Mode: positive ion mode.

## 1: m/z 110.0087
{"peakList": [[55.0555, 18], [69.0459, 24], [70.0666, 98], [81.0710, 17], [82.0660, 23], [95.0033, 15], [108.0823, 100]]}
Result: Unknown. tR 3.2 min.

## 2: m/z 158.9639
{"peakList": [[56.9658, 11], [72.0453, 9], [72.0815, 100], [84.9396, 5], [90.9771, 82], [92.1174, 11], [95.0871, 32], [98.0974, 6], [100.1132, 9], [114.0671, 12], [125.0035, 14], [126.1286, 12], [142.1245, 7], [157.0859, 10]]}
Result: No confident match or formula. tR 3.3 min.

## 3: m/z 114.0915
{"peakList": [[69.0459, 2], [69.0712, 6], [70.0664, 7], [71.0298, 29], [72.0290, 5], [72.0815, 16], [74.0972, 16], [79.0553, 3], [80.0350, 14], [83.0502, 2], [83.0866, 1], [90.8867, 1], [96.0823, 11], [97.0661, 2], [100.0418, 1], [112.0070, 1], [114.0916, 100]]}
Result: Ion C6H12NO+, likely [M+H]+ of C6H11NO; structure open. tR 3.2 min.
Structure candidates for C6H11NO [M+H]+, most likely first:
  0.39 Caprolactam, OC1=NCCCCC1
  0.03 azepan-4-one, O=C1CCCNCC1
  0.03 2-Acetylpyrrolidine, CC(=O)C1CCCN1
  0.55 something else
Fragment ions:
  69.0712: C5H9+ loss of CH3NO
  70.0664: C4H8N+ loss of C2H4O
  72.0815: C4H10N+ loss of C2H2O
  79.0553: C6H7+ loss of H2O + NH3
  83.0502: C5H7O+ loss of CH5N
  96.0823: C6H10N+ loss of H2O
  97.0661: C6H9O+ loss of NH3
  114.0916: C6H12NO+ precursor

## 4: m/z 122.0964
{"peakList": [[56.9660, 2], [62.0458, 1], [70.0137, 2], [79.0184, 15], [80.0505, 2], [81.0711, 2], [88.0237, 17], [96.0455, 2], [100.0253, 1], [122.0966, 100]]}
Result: Composition C8H12N+; not identified further. This scan alone may not settle the call. tR 3.3 min.

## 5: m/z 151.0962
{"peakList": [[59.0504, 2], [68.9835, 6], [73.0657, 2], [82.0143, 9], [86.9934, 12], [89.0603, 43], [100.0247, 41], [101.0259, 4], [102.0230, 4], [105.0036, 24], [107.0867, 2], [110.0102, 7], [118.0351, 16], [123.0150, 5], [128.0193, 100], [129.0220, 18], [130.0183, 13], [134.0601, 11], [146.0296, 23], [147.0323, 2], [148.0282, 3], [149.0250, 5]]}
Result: Composition C6H15O4+; not identified further. Some main peaks are unassigned, so the spectrum may be mixed. tR 3.2 min.

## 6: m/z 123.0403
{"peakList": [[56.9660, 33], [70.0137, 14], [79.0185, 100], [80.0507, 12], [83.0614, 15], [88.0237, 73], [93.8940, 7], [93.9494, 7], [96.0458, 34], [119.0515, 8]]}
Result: Not annotated. tR 3.2 min.

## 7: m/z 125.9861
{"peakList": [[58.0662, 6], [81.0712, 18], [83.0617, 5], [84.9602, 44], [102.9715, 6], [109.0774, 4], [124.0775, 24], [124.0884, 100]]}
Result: No annotation. tR 3.3 min.

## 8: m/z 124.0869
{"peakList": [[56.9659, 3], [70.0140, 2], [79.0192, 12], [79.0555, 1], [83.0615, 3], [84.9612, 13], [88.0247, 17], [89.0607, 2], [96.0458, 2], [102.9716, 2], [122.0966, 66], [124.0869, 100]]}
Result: Fragments with one fitting formula: 83.0615 C4H7N2+. tR 3.2 min.

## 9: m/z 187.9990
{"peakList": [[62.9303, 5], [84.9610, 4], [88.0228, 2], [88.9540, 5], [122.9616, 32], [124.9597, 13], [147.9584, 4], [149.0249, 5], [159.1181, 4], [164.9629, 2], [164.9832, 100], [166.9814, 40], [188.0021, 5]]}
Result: Likely inorganic or metal-containing ion. tR 3.1 min.

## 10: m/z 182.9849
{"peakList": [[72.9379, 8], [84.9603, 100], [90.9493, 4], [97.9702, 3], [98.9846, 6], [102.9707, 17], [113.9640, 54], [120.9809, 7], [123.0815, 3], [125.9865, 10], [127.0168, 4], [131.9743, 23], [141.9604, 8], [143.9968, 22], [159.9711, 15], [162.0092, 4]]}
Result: Likely inorganic or metal-containing ion. tR 3.1 min.

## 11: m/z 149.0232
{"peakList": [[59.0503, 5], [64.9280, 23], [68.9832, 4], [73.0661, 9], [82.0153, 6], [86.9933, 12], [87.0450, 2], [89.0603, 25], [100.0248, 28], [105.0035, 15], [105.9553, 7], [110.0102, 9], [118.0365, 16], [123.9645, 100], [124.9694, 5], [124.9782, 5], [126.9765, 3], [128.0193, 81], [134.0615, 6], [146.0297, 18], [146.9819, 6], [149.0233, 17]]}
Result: No confident match or formula. tR 3.2 min.

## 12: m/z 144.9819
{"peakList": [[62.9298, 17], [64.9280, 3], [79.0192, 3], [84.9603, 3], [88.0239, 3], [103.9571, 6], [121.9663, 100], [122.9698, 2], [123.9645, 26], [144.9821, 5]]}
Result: Likely inorganic or metal-containing ion. tR 3.3 min.

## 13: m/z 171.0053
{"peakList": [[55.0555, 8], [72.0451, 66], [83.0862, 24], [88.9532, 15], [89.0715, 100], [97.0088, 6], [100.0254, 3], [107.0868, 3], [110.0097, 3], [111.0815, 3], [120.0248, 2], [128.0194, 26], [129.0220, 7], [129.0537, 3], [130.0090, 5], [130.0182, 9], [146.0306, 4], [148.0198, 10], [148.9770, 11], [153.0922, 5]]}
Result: No confident match or formula. tR 3.3 min.

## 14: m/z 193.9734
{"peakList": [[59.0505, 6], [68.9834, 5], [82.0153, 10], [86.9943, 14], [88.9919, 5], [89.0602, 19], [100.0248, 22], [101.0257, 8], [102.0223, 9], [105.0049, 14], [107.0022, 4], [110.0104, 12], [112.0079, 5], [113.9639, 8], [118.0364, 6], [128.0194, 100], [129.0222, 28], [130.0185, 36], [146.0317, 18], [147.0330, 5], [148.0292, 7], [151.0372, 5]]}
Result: No confident match or formula. tR 3.1 min.

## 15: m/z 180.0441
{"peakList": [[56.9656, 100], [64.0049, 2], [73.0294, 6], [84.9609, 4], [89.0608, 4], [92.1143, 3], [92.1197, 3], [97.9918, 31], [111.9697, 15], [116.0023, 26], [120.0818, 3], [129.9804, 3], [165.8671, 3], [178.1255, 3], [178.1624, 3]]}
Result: Reads as calcium adduct ion (CaC6H10N3O+). tR 3.3 min.

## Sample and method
Source given for the study: Law enforcement seizures, Powder
Preparation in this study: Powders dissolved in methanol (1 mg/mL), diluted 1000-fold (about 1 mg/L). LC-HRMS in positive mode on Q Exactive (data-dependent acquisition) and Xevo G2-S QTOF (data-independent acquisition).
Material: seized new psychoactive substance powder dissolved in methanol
Extract: methanol
Data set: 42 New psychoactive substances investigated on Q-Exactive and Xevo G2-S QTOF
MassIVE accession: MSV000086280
